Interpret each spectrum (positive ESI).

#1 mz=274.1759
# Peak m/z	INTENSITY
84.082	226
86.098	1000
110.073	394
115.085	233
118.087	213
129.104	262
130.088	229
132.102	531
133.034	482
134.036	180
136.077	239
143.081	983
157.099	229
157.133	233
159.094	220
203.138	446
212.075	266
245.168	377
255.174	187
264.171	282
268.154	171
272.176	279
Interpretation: Fragments with one fitting formula: 143.081 C6H11N2O2+, 132.102 C6H14NO2+, 118.087 C5H12NO2+. Eluted at 108 s.

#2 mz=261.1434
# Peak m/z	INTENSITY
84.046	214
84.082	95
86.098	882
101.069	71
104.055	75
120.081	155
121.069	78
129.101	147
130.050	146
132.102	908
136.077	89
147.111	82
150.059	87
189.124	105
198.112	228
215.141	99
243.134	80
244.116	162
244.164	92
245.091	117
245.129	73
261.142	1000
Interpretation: Mass differences fit C5H7NO3 to 132.102, C5H8O4 to 129.101. Fragments with one fitting formula: 130.050 C5H8NO3+, 120.081 C8H10N+. Commonly read as 120.081 (phenylalanine immonium), though other structures fit. Eluted at 109 s.

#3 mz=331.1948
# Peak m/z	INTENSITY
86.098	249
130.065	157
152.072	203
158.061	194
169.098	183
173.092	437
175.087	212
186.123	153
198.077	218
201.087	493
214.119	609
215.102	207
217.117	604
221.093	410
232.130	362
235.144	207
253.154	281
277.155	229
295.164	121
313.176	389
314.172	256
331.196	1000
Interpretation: Tentative composition C14H27N4O5+. A better scan would help confirm this. (p = 0.71). Eluted at 110 s.

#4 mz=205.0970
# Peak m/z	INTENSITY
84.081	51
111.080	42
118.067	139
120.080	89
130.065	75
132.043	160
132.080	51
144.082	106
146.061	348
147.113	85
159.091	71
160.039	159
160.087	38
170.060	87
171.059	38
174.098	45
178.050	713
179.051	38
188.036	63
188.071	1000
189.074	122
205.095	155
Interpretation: Mass differences fit NH3 to 188.071, C2H7N to 160.039. Composition C11H13N2O2+; not identified further. A better scan would help confirm this. Eluted at 110 s.

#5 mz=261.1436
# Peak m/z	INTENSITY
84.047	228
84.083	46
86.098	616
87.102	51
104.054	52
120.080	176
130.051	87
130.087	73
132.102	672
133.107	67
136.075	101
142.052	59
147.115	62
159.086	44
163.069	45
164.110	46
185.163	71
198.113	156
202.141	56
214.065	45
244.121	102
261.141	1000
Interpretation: Mass differences fit C5H7NO3 to 132.102. Fragments with one fitting formula: 130.087 C6H12NO2+, 130.051 C5H8NO3+. Eluted at 110 s.

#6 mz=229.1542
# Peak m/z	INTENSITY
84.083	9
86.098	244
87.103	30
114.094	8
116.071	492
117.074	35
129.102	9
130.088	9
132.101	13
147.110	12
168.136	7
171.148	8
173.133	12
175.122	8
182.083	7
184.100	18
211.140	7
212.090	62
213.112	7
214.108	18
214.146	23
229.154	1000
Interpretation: C11H21N2O3+; most likely C11H20N2O3 as [M+H]+. No structure assigned. Class: Carboxylic acids and derivatives. A better scan would help confirm this. (p = 0.92). Eluted at 111 s.

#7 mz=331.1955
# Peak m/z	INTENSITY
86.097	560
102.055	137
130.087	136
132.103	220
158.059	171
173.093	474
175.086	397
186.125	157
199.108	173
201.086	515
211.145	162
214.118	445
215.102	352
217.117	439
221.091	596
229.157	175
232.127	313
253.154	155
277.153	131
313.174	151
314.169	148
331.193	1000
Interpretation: Mass differences fit NH3 to 314.169. Fragments with one fitting formula: 130.087 C6H12NO2+, 102.055 C4H8NO2+, 86.097 C5H12N+. Commonly read as 86.097 (leucine or isoleucine immonium), though other structures fit. Eluted at 111 s.

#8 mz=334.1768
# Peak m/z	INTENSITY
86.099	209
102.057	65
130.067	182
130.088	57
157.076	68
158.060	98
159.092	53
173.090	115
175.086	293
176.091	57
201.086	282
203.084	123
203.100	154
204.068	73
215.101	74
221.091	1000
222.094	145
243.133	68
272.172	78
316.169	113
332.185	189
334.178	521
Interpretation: C17H24N3O4+; most likely C17H23N3O4 as [M+H]+. No structure assigned. A better scan would help confirm this. (p = 0.86). Eluted at 112 s.

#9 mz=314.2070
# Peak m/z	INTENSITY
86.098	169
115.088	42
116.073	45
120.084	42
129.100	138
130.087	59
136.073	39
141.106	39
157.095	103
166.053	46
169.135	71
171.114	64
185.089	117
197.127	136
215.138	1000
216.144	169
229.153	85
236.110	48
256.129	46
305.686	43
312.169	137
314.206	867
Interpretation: C15H28N3O4+; most likely C15H27N3O4 as [M+H]+. No structure assigned. A better scan would help confirm this. (p = 0.76). Eluted at 112 s.

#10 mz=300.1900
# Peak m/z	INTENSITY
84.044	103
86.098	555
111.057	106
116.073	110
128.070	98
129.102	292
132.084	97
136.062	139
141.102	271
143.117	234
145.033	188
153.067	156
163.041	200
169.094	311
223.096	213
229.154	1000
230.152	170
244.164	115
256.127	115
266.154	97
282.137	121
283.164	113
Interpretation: Mass differences fit NH3 to 283.164. Fragments with one fitting formula: 84.044 C4H6NO+. Eluted at 113 s.

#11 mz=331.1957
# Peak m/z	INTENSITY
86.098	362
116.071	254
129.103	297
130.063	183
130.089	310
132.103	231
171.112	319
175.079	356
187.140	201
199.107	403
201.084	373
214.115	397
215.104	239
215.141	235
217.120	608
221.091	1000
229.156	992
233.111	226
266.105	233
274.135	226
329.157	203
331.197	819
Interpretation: Composition C14H27N4O5+; not identified further. A better scan would help confirm this. Eluted at 113 s.

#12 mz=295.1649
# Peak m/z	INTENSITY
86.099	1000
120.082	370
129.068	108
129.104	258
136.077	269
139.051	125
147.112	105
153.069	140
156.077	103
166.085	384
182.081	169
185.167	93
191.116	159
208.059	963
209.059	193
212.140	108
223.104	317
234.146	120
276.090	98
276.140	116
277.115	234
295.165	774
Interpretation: Fragment formulas: 208.059 C10H10NO4+, 182.081 C9H12NO3+, 153.069 C12H9+. Tentative composition C15H23N2O4+. Eluted at 113 s.

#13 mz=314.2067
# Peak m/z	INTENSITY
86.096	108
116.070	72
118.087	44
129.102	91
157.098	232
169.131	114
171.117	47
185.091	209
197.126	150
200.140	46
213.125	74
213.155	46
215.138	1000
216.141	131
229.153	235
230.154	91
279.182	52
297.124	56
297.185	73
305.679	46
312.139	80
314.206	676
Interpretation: C15H28N3O4+; most likely C15H27N3O4 as [M+H]+. No structure assigned. (p = 0.82). Eluted at 114 s.
Possible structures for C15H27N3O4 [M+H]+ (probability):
- Val-Pro-Val, CC(C)C(N)C(=O)N1CCCC1C(=O)NC(C(=O)O)C(C)C, p=0.21
- Pro-Val-Val, CC(C)C(NC(=O)C(NC(=O)C1CCCN1)C(C)C)C(=O)O, p=0.07
- not listed, p=0.72

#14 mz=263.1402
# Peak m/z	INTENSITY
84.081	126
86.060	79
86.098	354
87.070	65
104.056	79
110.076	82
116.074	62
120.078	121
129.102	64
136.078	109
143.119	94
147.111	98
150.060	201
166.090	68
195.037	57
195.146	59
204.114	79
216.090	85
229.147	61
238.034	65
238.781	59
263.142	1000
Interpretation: Composition C11H23N2O3S+; not identified further. A better scan would help confirm this. Eluted at 114 s.

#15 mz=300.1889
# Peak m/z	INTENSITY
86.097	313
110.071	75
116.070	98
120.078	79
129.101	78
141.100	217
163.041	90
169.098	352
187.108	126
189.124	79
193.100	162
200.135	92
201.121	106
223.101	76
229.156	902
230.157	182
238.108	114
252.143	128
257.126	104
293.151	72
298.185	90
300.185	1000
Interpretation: Fragments with one fitting formula: 116.070 C5H10NO2+, 86.097 C5H12N+. Commonly read as 86.097 (leucine or isoleucine immonium), though other structures fit. Eluted at 115 s.

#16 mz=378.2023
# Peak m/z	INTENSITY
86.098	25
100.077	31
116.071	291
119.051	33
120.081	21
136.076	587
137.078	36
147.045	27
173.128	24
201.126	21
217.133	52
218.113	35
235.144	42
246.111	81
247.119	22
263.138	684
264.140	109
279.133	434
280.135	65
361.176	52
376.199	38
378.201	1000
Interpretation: [M+H]+ of C19H27N3O5; a weak lead is Val-Tyr-Pro, CC(C)C(N)C(=O)NC(Cc1ccc(O)cc1)C(=O)N1CCCC1C(=O)O or something close to it. Class: Carboxylic acids and derivatives. (p = 0.52). Eluted at 116 s.
Possible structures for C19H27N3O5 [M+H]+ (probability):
- Val-Tyr-Pro, CC(C)C(N)C(=O)NC(Cc1ccc(O)cc1)C(=O)N1CCCC1C(=O)O, p=0.13
- NCCCCC(=O)NC(Cc1ccc(O)cc1)C(=O)N1CCCC1C(=O)O (in silico), p=0.11
- Tyr-Val-Pro, CC(C)C(NC(=O)C(N)Cc1ccc(O)cc1)C(=O)N1CCCC1C(=O)O, p=0.07
- not listed, p=0.69

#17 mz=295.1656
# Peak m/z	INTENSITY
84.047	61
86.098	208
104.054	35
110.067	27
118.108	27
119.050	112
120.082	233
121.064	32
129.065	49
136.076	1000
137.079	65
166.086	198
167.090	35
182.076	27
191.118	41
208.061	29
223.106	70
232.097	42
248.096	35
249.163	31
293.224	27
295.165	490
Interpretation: [M+H]+ of C15H22N2O4; a weak lead is H-Tyr-Leu-OH, CC(C)CC(NC(=O)C(N)Cc1ccc(O)cc1)C(=O)O or something close to it. Class: Carboxylic acids and derivatives. A better scan would help confirm this. (p = 0.54). Eluted at 116 s.
Possible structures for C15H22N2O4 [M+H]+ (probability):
- H-Leu-Tyr-OH, CC(C)CC(N)C(=O)NC(Cc1ccc(O)cc1)C(=O)O, p=0.29
- H-Tyr-Leu-OH, CC(C)CC(NC(=O)C(N)Cc1ccc(O)cc1)C(=O)O, p=0.10
- H-Tyr-Ile-OH, CCC(C)C(NC(=O)C(N)Cc1ccc(O)cc1)C(=O)O, p=0.07
- CCCCC(NC(=O)C(N)Cc1ccc(O)cc1)C(=O)O, p=0.03
- not listed, p=0.51

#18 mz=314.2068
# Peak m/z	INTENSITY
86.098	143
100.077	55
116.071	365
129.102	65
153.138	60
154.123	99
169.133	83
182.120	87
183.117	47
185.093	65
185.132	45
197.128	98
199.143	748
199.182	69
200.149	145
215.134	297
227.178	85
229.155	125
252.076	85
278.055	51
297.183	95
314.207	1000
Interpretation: Composition C15H28N3O4+; not identified further. A better scan would help confirm this. Eluted at 116 s.

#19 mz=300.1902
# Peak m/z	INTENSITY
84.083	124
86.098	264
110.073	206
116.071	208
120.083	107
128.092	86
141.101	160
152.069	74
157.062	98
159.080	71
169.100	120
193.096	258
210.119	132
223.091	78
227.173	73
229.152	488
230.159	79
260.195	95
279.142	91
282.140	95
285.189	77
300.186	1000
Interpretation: Fragments with one fitting formula: 116.071 C5H10NO2+. Eluted at 116 s.

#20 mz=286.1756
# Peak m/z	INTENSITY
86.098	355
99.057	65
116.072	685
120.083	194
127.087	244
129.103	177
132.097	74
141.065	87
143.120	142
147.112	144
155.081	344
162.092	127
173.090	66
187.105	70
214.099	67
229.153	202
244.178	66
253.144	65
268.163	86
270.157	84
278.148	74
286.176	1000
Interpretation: C13H24N3O4+; most likely C13H23N3O4 as [M+H]+. No structure assigned. (p = 0.83). Eluted at 116 s.
Possible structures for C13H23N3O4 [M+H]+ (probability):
- CC(C)CC(N)C(=O)NCC(=O)N1CCCC1C(=O)O, p=0.21
- Ile-Gly-Pro, CCC(C)C(N)C(=O)NCC(=O)N1CCCC1C(=O)O, p=0.14
- Gly-Leu-Pro, CC(C)CC(NC(=O)CN)C(=O)N1CCCC1C(=O)O, p=0.08
- Gly-Ile-Pro, CCC(C)C(NC(=O)CN)C(=O)N1CCCC1C(=O)O, p=0.06
- not listed, p=0.51

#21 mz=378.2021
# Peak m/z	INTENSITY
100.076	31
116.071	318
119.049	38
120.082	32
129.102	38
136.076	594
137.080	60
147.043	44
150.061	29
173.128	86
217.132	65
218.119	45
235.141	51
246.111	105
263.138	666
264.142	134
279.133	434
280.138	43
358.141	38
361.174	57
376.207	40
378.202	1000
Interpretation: [M+H]+ of C19H27N3O5; a weak lead is Val-Tyr-Pro, CC(C)C(N)C(=O)NC(Cc1ccc(O)cc1)C(=O)N1CCCC1C(=O)O or something close to it. Class: Carboxylic acids and derivatives. (p = 0.52). Eluted at 117 s.
Possible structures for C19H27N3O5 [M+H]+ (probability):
- Val-Tyr-Pro, CC(C)C(N)C(=O)NC(Cc1ccc(O)cc1)C(=O)N1CCCC1C(=O)O, p=0.13
- NCCCCC(=O)NC(Cc1ccc(O)cc1)C(=O)N1CCCC1C(=O)O (in silico), p=0.11
- Tyr-Val-Pro, CC(C)C(NC(=O)C(N)Cc1ccc(O)cc1)C(=O)N1CCCC1C(=O)O, p=0.07
- not listed, p=0.69

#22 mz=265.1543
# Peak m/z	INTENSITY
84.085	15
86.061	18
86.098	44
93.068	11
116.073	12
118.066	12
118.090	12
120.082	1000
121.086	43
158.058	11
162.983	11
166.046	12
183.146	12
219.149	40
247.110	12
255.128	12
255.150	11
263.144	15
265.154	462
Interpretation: Likely Phenylalanylvaline, CC(C)C(NC(=O)C(N)Cc1ccccc1)C(=O)O or a close isomer (C14H20N2O3, [M+H]+). Class: Carboxylic acids and derivatives. (p = 0.90). Eluted at 117 s.
Possible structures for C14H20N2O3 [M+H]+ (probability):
- Phenylalanylvaline, CC(C)C(NC(=O)C(N)Cc1ccccc1)C(=O)O, p=0.90
- not listed, p=0.10

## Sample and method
Source: Mus musculus
Mass spectrometer: maXis
Study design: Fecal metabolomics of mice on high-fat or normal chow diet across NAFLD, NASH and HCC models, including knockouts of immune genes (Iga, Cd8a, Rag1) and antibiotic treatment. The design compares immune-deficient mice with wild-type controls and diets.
Antibiotics: none
Treatment: high-fat diet
Time: 5 months
Material: feces
Method: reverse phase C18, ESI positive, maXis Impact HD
Strain: FVB
Extract: ethanol-water (9:1)
Health: NASH driven HCC, TGFbrko
Dataset: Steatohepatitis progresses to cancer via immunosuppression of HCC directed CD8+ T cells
